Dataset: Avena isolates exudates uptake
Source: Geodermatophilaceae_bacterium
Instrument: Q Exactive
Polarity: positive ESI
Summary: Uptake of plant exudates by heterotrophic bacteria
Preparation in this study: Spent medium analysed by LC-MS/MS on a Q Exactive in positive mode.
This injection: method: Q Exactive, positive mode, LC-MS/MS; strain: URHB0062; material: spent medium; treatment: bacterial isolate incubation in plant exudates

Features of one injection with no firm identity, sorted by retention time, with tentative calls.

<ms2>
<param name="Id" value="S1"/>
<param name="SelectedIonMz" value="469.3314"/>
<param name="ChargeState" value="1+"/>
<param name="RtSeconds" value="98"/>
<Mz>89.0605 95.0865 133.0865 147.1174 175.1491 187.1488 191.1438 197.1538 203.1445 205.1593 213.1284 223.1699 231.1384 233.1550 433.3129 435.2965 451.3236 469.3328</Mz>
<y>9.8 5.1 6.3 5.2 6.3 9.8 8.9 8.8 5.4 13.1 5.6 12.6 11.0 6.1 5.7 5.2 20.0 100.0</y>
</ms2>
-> Small ions: 147.1174 C11H15+, 133.0865 C6H13O3+, 95.0865 C7H11+, 89.0605 C4H9O2+. Often a marker: 133.0865 (polyethylene glycol unit), 89.0605 (polyethylene glycol unit); isomers are possible.

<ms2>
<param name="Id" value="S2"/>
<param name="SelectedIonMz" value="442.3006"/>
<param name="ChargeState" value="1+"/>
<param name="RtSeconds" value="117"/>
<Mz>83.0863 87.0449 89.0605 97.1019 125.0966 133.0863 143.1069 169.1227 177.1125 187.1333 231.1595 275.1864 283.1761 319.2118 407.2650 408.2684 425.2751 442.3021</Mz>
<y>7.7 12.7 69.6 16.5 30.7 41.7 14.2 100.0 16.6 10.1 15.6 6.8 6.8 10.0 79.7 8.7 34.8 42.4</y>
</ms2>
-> Small ions: 133.0863 C6H13O3+, 125.0966 C8H13O+, 97.1019 C7H13+, 89.0605 C4H9O2+, 87.0449 C4H7O2+, 83.0863 C6H11+. Often a marker: 133.0863 (polyethylene glycol unit), 89.0605 (polyethylene glycol unit); isomers are possible.

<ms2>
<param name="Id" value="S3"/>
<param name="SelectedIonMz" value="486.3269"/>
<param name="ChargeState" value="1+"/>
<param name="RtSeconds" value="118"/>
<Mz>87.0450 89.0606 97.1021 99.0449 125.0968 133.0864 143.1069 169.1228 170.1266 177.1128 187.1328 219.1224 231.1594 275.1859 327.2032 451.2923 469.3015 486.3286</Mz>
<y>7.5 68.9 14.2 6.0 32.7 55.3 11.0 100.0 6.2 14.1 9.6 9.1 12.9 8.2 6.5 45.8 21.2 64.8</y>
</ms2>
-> Small ions: 133.0864 C6H13O3+, 125.0968 C8H13O+, 99.0449 C5H7O2+, 97.1021 C7H13+, 89.0606 C4H9O2+, 87.0450 C4H7O2+. Often a marker: 133.0864 (polyethylene glycol unit), 89.0606 (polyethylene glycol unit); isomers are possible.

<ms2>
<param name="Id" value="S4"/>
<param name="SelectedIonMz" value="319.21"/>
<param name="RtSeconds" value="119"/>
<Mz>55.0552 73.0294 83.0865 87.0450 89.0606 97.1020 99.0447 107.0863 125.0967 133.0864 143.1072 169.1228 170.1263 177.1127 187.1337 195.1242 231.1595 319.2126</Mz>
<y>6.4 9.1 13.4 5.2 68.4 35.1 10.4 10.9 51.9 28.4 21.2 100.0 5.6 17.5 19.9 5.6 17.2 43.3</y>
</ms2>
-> Small ions: 125.0967 C8H13O+, 107.0863 C8H11+, 99.0447 C5H7O2+, 97.1020 C7H13+, 89.0606 C4H9O2+, 87.0450 C4H7O2+, 83.0865 C6H11+, 73.0294 C3H5O2+, 55.0552 C4H7+. Often a marker: 89.0606 (polyethylene glycol unit); isomers are possible.

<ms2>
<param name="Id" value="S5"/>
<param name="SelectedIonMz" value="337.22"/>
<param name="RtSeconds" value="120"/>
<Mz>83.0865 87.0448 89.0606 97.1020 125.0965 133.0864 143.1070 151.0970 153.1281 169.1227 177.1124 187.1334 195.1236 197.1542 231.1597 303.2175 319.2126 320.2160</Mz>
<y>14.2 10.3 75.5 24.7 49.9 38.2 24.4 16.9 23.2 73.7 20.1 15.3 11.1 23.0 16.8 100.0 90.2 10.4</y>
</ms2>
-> Small ions: 153.1281 C10H17O+, 143.1070 C8H15O2+, 133.0864 C6H13O3+, 125.0965 C8H13O+, 97.1020 C7H13+, 89.0606 C4H9O2+, 87.0448 C4H7O2+, 83.0865 C6H11+. Often a marker: 133.0864 (polyethylene glycol unit), 89.0606 (polyethylene glycol unit); isomers are possible.

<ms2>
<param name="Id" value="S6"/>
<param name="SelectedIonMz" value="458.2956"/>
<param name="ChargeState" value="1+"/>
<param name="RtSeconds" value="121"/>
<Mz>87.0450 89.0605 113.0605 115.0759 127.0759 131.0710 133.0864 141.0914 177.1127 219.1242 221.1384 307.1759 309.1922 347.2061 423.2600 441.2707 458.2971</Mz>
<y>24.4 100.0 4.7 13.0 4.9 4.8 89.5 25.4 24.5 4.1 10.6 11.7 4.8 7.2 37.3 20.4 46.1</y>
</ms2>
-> Small ions: 141.0914 C8H13O2+, 133.0864 C6H13O3+, 115.0759 C6H11O2+, 89.0605 C4H9O2+, 87.0450 C4H7O2+. Often a marker: 133.0864 (polyethylene glycol unit), 89.0605 (polyethylene glycol unit); isomers are possible.

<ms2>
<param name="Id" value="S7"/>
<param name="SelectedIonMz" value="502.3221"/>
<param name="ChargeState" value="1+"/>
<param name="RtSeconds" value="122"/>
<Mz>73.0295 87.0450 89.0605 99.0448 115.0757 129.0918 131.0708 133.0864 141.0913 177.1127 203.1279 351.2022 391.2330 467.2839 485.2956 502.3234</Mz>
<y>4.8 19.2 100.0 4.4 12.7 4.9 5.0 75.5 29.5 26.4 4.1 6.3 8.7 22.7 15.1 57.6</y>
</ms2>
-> Small ions: 133.0864 C6H13O3+, 131.0708 C6H11O3+, 115.0757 C6H11O2+, 89.0605 C4H9O2+, 87.0450 C4H7O2+. Often a marker: 133.0864 (polyethylene glycol unit), 89.0605 (polyethylene glycol unit); isomers are possible.

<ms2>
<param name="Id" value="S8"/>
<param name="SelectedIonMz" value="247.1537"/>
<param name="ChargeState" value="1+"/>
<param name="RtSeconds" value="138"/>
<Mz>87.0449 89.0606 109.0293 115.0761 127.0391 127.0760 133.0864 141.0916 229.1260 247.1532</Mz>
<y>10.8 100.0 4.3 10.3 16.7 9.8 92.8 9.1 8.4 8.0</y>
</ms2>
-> Small ions: 141.0916 C8H13O2+, 133.0864 C6H13O3+, 127.0760 C7H11O2+, 115.0761 C6H11O2+, 89.0606 C4H9O2+, 87.0449 C4H7O2+. Often a marker: 133.0864 (polyethylene glycol unit), 89.0606 (polyethylene glycol unit); isomers are possible.

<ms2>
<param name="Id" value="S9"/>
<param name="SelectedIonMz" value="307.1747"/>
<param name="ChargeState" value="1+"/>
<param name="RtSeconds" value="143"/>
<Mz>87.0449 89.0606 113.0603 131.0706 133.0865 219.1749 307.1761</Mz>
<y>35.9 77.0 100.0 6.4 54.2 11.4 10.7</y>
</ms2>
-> Small ions: 133.0865 C6H13O3+, 131.0706 C6H11O3+, 113.0603 C6H9O2+, 89.0606 C4H9O2+, 87.0449 C4H7O2+. Often a marker: 133.0865 (polyethylene glycol unit), 89.0606 (polyethylene glycol unit); isomers are possible.

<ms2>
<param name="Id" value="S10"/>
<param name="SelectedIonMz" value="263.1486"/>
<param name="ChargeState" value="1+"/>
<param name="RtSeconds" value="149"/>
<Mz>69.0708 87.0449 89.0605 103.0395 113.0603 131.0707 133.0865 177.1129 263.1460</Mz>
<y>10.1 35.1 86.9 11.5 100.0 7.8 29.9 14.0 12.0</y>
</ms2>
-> Small ions: 133.0865 C6H13O3+, 131.0707 C6H11O3+, 113.0603 C6H9O2+, 103.0395 C4H7O3+, 89.0605 C4H9O2+, 87.0449 C4H7O2+, 69.0708 C5H9+. Often a marker: 133.0865 (polyethylene glycol unit), 89.0605 (polyethylene glycol unit); isomers are possible.

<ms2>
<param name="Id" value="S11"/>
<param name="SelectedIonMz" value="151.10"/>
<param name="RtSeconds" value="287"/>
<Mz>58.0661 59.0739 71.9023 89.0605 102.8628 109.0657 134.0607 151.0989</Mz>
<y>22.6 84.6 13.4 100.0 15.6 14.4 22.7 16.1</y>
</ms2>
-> Small ions: 109.0657 C7H9O+, 58.0661 C3H8N+.

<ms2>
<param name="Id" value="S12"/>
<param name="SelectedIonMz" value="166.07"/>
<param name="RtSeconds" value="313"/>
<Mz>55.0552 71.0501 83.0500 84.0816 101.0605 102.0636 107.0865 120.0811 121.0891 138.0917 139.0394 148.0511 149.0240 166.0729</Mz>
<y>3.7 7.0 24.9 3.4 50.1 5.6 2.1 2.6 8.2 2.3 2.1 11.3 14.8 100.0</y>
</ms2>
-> Small ions: 120.0811 C8H10N+.

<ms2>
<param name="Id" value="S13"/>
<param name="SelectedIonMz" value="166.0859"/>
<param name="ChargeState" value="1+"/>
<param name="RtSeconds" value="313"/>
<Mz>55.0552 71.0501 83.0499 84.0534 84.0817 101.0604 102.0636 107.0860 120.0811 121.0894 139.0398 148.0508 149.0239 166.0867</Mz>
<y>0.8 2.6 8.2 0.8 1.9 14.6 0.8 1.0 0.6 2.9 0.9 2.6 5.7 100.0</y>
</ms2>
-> Small ions: 107.0860 C8H11+, 101.0604 C5H9O2+, 84.0817 C5H10N+, 83.0499 C5H7O+, 71.0501 C4H7O+.

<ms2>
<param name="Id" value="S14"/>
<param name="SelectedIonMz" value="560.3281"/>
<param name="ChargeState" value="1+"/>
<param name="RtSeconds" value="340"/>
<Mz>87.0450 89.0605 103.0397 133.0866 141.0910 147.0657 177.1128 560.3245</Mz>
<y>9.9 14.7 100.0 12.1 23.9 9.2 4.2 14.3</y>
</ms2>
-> Small ions: 133.0866 C6H13O3+, 103.0397 C4H7O3+, 89.0605 C4H9O2+, 87.0450 C4H7O2+.

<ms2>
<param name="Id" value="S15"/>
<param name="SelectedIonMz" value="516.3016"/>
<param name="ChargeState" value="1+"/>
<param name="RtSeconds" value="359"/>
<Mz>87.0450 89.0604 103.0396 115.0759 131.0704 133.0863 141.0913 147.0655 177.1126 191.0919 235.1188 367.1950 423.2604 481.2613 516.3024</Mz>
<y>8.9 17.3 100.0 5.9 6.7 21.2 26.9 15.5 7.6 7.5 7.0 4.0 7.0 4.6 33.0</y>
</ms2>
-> Small ions: 133.0863 C6H13O3+, 115.0759 C6H11O2+, 103.0396 C4H7O3+, 89.0604 C4H9O2+, 87.0450 C4H7O2+. Often a marker: 133.0863 (polyethylene glycol unit), 89.0604 (polyethylene glycol unit); isomers are possible.

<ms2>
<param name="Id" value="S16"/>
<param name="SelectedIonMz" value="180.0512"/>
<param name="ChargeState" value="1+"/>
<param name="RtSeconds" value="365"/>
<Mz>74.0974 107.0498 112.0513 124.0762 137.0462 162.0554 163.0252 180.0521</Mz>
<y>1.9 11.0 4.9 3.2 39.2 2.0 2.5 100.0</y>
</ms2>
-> Small ions: 137.0462 C5H5N4O+.

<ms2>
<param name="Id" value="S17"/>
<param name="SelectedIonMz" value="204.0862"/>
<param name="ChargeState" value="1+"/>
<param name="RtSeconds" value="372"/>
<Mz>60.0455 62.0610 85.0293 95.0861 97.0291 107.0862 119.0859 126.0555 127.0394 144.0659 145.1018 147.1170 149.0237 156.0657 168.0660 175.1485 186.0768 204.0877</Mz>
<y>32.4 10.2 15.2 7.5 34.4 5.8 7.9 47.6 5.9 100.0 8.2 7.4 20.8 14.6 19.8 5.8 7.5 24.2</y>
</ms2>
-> Small ions: 145.1018 C11H13+, 144.0659 C6H10NO3+, 127.0394 C6H7O3+, 126.0555 C6H8NO2+, 119.0859 C9H11+, 97.0291 C5H5O2+, 85.0293 C4H5O2+, 62.0610 C2H8NO+. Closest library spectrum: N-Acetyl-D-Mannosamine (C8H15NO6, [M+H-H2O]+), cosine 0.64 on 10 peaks; too weak to name it.

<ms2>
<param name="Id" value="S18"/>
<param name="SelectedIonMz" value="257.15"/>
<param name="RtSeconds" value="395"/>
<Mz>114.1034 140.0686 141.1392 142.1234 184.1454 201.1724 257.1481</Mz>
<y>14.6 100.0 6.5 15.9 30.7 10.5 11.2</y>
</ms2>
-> Small ions: 142.1234 C8H16NO+, 141.1392 C8H17N2+.

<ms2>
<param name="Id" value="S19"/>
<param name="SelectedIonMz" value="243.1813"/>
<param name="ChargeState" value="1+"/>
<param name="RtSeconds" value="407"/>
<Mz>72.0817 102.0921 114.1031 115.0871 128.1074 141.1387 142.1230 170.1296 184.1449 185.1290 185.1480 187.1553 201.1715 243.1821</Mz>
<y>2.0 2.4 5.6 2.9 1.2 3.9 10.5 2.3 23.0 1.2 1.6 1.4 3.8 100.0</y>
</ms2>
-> Small ions: 142.1230 C8H16NO+, 141.1387 C8H17N2+, 128.1074 C7H14NO+, 115.0871 C5H11N2O+, 114.1031 C5H12N3+, 102.0921 C5H12NO+, 72.0817 C4H10N+.

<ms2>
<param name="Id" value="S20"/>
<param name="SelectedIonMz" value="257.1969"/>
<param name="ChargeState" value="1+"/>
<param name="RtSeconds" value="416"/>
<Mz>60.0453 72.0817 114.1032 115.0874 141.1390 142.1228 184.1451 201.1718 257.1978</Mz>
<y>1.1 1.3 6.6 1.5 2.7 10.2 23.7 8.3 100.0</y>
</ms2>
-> Small ions: 141.1390 C8H17N2+, 115.0874 C5H11N2O+, 72.0817 C4H10N+.

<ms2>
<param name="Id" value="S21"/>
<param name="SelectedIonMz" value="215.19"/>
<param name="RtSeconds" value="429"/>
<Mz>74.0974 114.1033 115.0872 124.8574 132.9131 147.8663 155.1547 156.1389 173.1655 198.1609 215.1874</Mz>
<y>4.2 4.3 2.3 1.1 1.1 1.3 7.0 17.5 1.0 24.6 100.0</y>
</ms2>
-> Small ions: 156.1389 C9H18NO+.

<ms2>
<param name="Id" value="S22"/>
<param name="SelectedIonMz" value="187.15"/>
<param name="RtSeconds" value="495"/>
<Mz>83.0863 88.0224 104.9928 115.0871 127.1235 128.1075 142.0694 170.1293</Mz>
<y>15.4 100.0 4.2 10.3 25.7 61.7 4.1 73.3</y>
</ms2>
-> Small ions: 83.0863 C6H11+.

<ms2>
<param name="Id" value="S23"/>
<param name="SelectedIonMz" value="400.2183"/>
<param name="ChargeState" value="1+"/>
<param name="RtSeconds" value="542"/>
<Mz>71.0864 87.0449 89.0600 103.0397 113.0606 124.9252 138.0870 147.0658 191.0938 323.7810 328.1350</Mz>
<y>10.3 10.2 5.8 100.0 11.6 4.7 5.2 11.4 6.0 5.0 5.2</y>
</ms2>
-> Small ions: 113.0606 C6H9O2+, 103.0397 C4H7O3+, 89.0600 C4H9O2+, 87.0449 C4H7O2+, 71.0864 C5H11+.

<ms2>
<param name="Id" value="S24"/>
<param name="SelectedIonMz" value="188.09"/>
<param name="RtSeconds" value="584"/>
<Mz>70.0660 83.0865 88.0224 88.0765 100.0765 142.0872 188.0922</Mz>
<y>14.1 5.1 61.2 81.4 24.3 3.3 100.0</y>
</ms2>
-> Small ions: 88.0765 C4H10NO+.

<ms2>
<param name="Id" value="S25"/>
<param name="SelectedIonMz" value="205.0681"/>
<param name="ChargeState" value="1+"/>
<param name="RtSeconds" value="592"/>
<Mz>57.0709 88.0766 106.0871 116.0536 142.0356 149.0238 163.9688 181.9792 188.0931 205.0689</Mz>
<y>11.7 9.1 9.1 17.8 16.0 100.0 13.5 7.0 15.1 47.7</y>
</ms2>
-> Unassigned.
